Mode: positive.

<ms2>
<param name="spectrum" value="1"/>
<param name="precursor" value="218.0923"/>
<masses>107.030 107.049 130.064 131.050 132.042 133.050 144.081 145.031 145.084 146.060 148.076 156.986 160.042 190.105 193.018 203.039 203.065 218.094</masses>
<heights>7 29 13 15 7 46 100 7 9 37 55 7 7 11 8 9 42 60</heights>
<label>"" "C7H7O+" "C9H8N+" "C9H7O+" "" "" "C10H10N+" "" "" "C9H8NO+" "C9H10NO+" "" "" "" "" "" "" "C11H12N3O2+ (precursor)"</label>
</ms2>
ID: C11H12N3O2+; most likely C11H11N3O2 as [M+H]+. No structure assigned. Class: Carboxylic acids and derivatives. Retention time: 1.5 min.
Structure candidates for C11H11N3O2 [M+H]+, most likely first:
- CN1C(=N)NC(=O)C1=Cc1ccc(O)cc1, p=0.33
- something else, p=0.67

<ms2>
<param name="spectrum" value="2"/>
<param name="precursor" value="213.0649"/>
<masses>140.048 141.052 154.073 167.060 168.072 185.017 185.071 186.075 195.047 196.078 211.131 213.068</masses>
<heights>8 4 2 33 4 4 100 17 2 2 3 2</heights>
<label>"C10H6N+" "" "" "C11H7N2+" "" "" "C11H9N2O+" "" "" "" "" ""</label>
</ms2>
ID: C12H9N2O2+; most likely C12H8N2O2 as [M+H]+. No structure assigned. This scan alone may not settle the call. Retention time: 2.6 min.
Structure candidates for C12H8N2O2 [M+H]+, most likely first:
- 9H-beta-carboline-3-carboxylic acid, O=C(O)c1cc2c3ccccc3nc-2c[nH]1, p=0.11
- 9H-pyrido[3,4-b]indole-3-carboxylic acid, O=C(O)c1cc2c(cn1)[nH]c1ccccc12, p=0.04
- something else, p=0.85

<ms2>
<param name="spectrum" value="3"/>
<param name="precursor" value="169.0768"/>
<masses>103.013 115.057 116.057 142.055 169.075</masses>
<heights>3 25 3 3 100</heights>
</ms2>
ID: Composition C11H9N2+; not identified further. This scan alone may not settle the call. Retention time: 2.6 min.

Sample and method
Source given for the study: animalia
Acquired on: maXis
Preparation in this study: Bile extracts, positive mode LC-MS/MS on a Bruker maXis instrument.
Method: positive mode LC-MS/MS, maXis
Material: bile
Study: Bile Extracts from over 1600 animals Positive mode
